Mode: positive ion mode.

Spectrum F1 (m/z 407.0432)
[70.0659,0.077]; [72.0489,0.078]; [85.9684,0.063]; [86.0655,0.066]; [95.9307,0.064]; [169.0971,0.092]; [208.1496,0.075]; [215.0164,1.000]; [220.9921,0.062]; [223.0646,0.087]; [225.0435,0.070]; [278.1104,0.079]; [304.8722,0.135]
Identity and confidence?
Tentatively Citric acid, O=C(O)CC(O)(CC(=O)O)C(=O)O (C6H8O7, [2M+Na]+). This ion alone may not settle the call. Estimated probability 0.65. Retention 12.7 min. Energy setting: 35.
Assigned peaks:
  m/z 215.0164 C6H8NaO7+ (loss of C6H8O7)
  m/z 220.9921 C4H6NaO9+ (loss of C8H10O5)

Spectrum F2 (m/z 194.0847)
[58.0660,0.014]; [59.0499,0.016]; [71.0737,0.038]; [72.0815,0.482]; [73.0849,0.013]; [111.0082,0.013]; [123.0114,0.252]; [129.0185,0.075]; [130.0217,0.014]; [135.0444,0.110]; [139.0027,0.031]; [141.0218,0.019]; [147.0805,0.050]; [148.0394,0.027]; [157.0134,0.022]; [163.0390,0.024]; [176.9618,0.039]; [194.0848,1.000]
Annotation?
Tentative composition C7H16NO3S+. Estimated probability 0.77. Retention 12.7 min. Energy setting: 35.
Assigned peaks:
  m/z 72.0815 C4H10N+ (loss of C3H6O3S)
  m/z 123.0114 C3H7O3S+ (loss of C4H9N)
  m/z 194.0848 precursor

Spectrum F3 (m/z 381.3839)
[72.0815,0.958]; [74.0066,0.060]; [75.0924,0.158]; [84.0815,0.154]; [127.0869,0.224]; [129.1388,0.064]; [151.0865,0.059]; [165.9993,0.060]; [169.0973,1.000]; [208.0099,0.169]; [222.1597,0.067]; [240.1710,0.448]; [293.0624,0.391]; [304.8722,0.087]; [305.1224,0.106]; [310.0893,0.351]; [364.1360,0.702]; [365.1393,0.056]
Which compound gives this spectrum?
By mass alone: 169.0973 C8H13N2O2+, 129.1388 C7H17N2+, 127.0869 C6H11N2O+, 84.0815 C5H10N+, 75.0924 C3H11N2+, 72.0815 C4H10N+. Often a marker: 84.0815 (lysine or pipecolate immonium); isomers are possible. The spectrum may be mixed. Retention 12.7 min. Energy setting: 35.

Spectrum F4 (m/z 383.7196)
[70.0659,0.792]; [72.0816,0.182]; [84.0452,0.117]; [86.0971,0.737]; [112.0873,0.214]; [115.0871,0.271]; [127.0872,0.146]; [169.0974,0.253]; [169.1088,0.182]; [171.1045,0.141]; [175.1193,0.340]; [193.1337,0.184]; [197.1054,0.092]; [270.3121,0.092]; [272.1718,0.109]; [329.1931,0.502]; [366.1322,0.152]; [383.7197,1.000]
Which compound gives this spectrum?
By mass alone: 169.1088 C7H13N4O+, 169.0974 C8H13N2O2+, 127.0872 C6H11N2O+, 115.0871 C5H11N2O+, 112.0873 C5H10N3+, 86.0971 C5H12N+, 84.0452 C4H6NO+, 72.0816 C4H10N+, 70.0659 C4H8N+. Often a marker: 86.0971 (leucine or isoleucine immonium), 70.0659 (proline immonium); isomers are possible. The spectrum may be mixed. Retention 12.7 min. Energy setting: 35.

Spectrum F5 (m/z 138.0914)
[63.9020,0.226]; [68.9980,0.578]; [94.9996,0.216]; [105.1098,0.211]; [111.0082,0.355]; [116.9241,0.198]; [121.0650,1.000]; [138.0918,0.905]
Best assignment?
The ion is C8H12NO+. Retention 12.8 min. Energy setting: 35.

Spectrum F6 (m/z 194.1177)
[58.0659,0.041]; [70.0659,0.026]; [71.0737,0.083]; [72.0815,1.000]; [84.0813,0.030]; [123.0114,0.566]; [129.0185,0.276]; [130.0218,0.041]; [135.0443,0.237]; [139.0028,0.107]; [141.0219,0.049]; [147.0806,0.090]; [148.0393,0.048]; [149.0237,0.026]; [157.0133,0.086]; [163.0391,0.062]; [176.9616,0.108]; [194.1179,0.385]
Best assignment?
Tentative composition C11H16NO2+. The call may need more than this one scan. Estimated probability 0.84. The spectrum may be mixed. Retention 12.8 min. Energy setting: 35.
Assigned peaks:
  m/z 58.0659 C3H8N+ (loss of C8H8O2)
  m/z 72.0815 C4H10N+ (loss of C7H6O2)
  m/z 135.0443 C8H7O2+ (loss of C3H9N)
  m/z 147.0806 C10H11O+ (loss of CH5NO)
  m/z 194.1179 precursor

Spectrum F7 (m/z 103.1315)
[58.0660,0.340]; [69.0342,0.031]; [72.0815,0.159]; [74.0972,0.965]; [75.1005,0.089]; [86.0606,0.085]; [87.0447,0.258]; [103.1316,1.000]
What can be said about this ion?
Tentatively Triethylamine, CCN(CC)CC (C6H15N, [M+H]+). Likely class: Organonitrogen compounds. The selected precursor is its M+1 isotope peak. Estimated probability 0.67. Retention 12.8 min. Energy setting: 35.

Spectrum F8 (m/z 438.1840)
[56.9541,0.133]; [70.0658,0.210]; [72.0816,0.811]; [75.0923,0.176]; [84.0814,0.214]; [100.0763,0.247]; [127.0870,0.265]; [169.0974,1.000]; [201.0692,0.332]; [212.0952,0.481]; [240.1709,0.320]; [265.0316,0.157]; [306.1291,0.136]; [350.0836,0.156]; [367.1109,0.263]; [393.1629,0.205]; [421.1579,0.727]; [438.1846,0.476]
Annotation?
Precursor loses NH3 to 421.1579, CH3NO to 393.1629. By mass alone: 169.0974 C8H13N2O2+, 127.0870 C6H11N2O+, 100.0763 C5H10NO+, 84.0814 C5H10N+, 75.0923 C3H11N2+, 72.0816 C4H10N+, 70.0658 C4H8N+. Often a marker: 84.0814 (lysine or pipecolate immonium), 70.0658 (proline immonium); isomers are possible. Retention 12.8 min. Energy setting: 35.

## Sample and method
Sample origin: Bacteroides fragilis
Mass spectrometer: Thermo Q-Exactive HF
Sample: treatment: 13C-labelled inulin tracer; strain: ATCC 25285; material: microbial cells; time: 24 h; method: HILIC-HRMS; sample source: Bacteroides fragilis cells
Data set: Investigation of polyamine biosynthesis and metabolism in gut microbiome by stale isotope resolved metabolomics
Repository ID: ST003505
